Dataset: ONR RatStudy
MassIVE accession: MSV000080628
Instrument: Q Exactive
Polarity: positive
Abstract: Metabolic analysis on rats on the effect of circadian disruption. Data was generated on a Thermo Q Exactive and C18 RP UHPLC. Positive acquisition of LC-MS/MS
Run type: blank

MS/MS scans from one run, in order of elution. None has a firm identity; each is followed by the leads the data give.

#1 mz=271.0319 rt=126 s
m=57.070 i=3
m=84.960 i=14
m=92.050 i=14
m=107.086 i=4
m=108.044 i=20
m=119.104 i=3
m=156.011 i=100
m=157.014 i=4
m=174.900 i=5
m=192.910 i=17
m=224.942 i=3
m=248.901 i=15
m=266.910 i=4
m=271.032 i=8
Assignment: [M+H]+ of C9H10N4O2S2, probably sulfamethizole, Cc1nnc(NS(=O)(=O)c2ccc(N)cc2)s1. Class: Benzene and substituted derivatives.
Peak assignments: 92.050 C6H6N+ (loss of C3H5N3O2S2); 108.044 C6H6NO+ (loss of C3H5N3OS2); 156.011 C6H6NO2S+ (loss of C3H5N3S); 271.032 C9H11N4O2S2+ (precursor)
Structure candidates for C9H10N4O2S2 [M+H]+, most likely first: sulfamethizole, Cc1nnc(NS(=O)(=O)c2ccc(N)cc2)s1: 0.78; Cc1nsc(NS(=O)(=O)c2ccc(N)cc2)n1: 0.07; not listed: 0.15

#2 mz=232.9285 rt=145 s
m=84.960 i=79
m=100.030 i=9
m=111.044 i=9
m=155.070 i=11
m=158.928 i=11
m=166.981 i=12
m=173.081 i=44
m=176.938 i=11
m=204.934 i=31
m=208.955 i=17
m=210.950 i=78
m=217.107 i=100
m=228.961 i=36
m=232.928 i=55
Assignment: Likely inorganic or metal-containing ion.

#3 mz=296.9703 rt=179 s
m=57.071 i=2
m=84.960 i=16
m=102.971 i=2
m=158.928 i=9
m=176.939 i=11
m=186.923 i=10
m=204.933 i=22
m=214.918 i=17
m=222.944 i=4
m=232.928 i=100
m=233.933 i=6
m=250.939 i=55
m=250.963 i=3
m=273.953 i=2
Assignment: Likely inorganic or metal-containing ion.

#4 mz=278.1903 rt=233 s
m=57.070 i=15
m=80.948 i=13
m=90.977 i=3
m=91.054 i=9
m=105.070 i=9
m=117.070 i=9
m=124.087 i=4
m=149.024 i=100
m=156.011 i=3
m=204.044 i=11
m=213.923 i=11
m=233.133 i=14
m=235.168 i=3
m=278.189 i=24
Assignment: The ion is C20H24N+. Some main peaks are unassigned, so the spectrum may be mixed.

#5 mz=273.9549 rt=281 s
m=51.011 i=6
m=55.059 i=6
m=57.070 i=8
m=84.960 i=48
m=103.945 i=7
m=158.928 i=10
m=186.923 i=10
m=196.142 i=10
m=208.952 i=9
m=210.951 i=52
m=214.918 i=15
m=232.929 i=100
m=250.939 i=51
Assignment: Likely inorganic or metal-containing ion.

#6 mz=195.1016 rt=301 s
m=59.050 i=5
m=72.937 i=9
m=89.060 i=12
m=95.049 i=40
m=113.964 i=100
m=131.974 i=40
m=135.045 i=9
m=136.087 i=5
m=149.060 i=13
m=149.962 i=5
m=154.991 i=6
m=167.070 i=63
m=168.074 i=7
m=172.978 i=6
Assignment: Likely formula C11H14O3 ([M+H]+, ion C11H15O3+).

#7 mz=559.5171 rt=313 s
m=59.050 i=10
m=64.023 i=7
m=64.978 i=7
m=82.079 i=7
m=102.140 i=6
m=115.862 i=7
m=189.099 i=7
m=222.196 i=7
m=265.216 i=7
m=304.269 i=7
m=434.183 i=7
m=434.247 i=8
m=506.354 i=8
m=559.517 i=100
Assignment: The ion is C34H68N2NaO2+. This ion alone may not settle the call.

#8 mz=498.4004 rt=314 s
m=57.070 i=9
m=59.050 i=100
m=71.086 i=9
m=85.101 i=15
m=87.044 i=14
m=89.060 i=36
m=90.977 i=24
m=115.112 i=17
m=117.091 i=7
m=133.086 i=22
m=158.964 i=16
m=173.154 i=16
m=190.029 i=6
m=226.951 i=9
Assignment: Likely formula C25H52O8 ([M+NH4]+, ion C25H56NO8+).
Peak assignments: 57.070 C4H9+; 59.050 C3H7O+; 71.086 C5H11+; 85.101 C6H13+; 87.044 C4H7O2+; 89.060 C4H9O2+; 115.112 C7H15O+; 117.091 C6H13O2+; 133.086 C6H13O3+; 173.154 C10H21O2+

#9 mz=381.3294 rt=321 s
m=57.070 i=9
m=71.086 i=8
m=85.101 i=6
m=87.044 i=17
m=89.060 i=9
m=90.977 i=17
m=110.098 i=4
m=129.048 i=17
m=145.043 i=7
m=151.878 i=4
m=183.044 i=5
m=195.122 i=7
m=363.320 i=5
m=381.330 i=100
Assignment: Precursor loses H2O to 363.320. Small ions: 89.060 C4H9O2+, 87.044 C4H7O2+, 85.101 C6H13+, 71.086 C5H11+, 57.070 C4H9+. Possible markers: 89.060 (polyethylene glycol unit).

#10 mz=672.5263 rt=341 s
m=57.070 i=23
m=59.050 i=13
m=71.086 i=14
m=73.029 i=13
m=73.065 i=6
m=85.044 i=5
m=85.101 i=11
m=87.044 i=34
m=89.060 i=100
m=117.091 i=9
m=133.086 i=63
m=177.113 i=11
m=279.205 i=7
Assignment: [M+NH4]+ of C34H70O11; a weak lead is CCCCCCCCCCCCCCOCCOCCOCCOCCOCCOCCOCCOCCOCCOCCO or something close to it.
Peak assignments: 57.070 C4H9+; 59.050 C3H7O+; 71.086 C5H11+; 73.029 C3H5O2+; 73.065 C4H9O+; 85.101 C6H13+; 87.044 C4H7O2+; 89.060 C4H9O2+; 117.091 C6H13O2+; 133.086 C6H13O3+; 177.113 C8H17O4+
Structure candidates for C34H70O11 [M+NH4]+, most likely first: CCCCCCCCCCCCCCOCCOCCOCCOCCOCCOCCOCCOCCOCCOCCO: 0.59; not listed: 0.41

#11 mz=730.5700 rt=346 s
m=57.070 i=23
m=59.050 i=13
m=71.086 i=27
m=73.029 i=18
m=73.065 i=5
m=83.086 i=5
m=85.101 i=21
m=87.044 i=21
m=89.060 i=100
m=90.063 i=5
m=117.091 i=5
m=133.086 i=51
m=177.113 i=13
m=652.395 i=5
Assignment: [M+NH4]+ of C37H76O12; a weak lead is CCCCCCCCCCCCCCCOCCOCCOCCOCCOCCOCCOCCOCCOCCOCCOCCO or something close to it.
Peak assignments: 57.070 C4H9+; 59.050 C3H7O+; 71.086 C5H11+; 73.029 C3H5O2+; 73.065 C4H9O+; 83.086 C6H11+; 85.101 C6H13+; 87.044 C4H7O2+; 89.060 C4H9O2+; 117.091 C6H13O2+; 133.086 C6H13O3+; 177.113 C8H17O4+
Structure candidates for C37H76O12 [M+NH4]+, most likely first: CCCCCCCCCCCCCCCOCCOCCOCCOCCOCCOCCOCCOCCOCCOCCOCCO: 0.50; not listed: 0.50

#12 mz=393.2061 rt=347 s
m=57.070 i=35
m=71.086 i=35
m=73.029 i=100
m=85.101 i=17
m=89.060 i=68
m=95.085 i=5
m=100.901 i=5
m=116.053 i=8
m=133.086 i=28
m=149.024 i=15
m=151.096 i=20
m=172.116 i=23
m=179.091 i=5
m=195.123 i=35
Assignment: Best ion formula, uncertain: C18H37N2OS3+. Some main peaks are unassigned, so the spectrum may be mixed.

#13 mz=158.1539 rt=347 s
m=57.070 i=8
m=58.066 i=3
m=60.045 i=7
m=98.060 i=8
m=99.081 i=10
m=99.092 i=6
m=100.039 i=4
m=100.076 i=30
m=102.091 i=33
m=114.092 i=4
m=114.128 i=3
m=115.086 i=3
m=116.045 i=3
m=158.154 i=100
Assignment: Likely formula C9H19NO ([M+H]+, ion C9H20NO+).
Peak assignments: 57.070 C4H9+ (loss of C5H11NO); 58.066 C3H8N+ (loss of C6H12O); 60.045 C2H6NO+ (loss of C7H14); 99.081 C6H11O+ (loss of C3H9N); 100.076 C5H10NO+ (loss of C4H10); 102.091 C5H12NO+ (loss of C4H8); 114.092 C6H12NO+ (loss of C3H8); 114.128 C7H16N+ (loss of C2H4O); 158.154 C9H20NO+ (precursor)
Structure candidates for C9H19NO [M+H]+, most likely first: N,N-dibutylformamide, CCCCN(C=O)CCCC: 0.08; N-heptylacetamide, CCCCCCCNC(C)=O: 0.05; 3-methyl-N-propylpentanamide, CCCNC(=O)CC(C)CC: 0.05; not listed: 0.82

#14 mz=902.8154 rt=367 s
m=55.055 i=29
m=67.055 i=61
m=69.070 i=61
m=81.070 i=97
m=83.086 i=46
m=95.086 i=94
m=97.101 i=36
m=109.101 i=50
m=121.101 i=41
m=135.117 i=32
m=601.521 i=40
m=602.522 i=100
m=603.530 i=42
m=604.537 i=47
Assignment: The ion is C57H108NO6+.
Peak assignments: 55.055 C4H7+; 67.055 C5H7+; 69.070 C5H9+; 81.070 C6H9+; 83.086 C6H11+; 95.086 C7H11+; 97.101 C7H13+; 109.101 C8H13+; 121.101 C9H13+; 135.117 C10H15+; 601.521 C39H69O4+

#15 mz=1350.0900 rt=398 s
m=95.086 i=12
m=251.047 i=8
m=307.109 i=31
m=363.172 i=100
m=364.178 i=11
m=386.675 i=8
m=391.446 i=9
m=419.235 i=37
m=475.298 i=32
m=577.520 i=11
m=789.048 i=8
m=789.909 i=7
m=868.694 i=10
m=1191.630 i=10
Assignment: Small ions: 95.086 C7H11+.

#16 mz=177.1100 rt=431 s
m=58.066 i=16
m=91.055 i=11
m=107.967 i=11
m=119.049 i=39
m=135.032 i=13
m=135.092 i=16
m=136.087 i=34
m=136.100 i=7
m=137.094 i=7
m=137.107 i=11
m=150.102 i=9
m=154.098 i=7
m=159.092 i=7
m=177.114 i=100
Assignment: Small ions: 58.066 C3H8N+.

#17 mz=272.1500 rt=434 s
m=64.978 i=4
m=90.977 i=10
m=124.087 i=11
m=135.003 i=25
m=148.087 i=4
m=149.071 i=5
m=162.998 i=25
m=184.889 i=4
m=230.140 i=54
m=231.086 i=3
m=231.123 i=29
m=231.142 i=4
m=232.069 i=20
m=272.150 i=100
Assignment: Precursor loses C2H2O to 230.140. Small ions: 148.087 C8H10N3+, 124.087 C6H10N3+.

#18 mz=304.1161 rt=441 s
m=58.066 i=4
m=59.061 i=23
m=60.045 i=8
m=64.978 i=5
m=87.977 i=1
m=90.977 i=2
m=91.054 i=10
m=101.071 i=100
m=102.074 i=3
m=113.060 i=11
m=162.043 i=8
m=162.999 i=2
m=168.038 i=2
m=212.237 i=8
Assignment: Small ions: 101.071 C4H9N2O+, 91.054 C7H7+, 60.045 C2H6NO+, 59.061 C2H7N2+.

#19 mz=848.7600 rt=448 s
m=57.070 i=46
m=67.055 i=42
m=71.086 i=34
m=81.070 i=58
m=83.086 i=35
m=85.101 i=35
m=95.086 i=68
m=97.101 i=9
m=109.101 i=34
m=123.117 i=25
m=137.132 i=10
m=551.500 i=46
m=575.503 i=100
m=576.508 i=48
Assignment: Small ions: 137.132 C10H17+, 123.117 C9H15+, 109.101 C8H13+, 97.101 C7H13+, 95.086 C7H11+, 85.101 C6H13+, 83.086 C6H11+, 81.070 C6H9+, 71.086 C5H11+, 67.055 C5H7+, 57.070 C4H9+.

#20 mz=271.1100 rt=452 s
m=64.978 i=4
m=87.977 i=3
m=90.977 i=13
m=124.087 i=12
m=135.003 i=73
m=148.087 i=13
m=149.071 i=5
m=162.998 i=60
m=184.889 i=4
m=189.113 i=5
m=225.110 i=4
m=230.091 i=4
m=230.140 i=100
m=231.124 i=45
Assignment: No confident match or formula.

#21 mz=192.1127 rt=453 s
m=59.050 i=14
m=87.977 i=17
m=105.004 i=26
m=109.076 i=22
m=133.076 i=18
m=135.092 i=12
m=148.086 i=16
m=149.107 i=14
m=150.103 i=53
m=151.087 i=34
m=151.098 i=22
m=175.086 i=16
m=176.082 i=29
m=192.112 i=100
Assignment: Best ion formula, uncertain: C10H14N3O+.
Peak assignments: 59.050 C3H7O+ (loss of C7H7N3); 109.076 C6H9N2+ (loss of C4H5NO); 133.076 C8H9N2+ (loss of C2H5NO); 135.092 C8H11N2+ (loss of C2H3NO); 148.086 C8H10N3+ (loss of C2H4O); 149.107 C9H13N2+ (loss of HNCO); 150.103 C8H12N3+ (loss of C2H2O); 151.087 C8H11N2O+ (loss of C2H3N); 176.082 C9H10N3O+ (loss of CH4); 192.112 C10H14N3O+ (precursor)

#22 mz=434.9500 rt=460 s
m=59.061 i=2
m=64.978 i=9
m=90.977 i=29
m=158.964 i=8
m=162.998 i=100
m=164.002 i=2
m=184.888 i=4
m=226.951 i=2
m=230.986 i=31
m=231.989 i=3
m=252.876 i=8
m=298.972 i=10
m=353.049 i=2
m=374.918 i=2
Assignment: Likely inorganic or metal-containing ion.

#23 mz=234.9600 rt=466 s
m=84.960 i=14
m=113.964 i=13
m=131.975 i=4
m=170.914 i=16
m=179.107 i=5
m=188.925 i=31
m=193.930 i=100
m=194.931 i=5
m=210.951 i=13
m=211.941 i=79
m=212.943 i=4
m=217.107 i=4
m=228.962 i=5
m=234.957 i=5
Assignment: Likely inorganic or metal-containing ion.

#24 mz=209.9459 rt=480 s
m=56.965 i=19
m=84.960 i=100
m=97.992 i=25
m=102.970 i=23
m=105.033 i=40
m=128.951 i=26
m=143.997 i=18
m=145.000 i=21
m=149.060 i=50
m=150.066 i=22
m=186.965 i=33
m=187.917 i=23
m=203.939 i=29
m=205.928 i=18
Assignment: Unassigned.
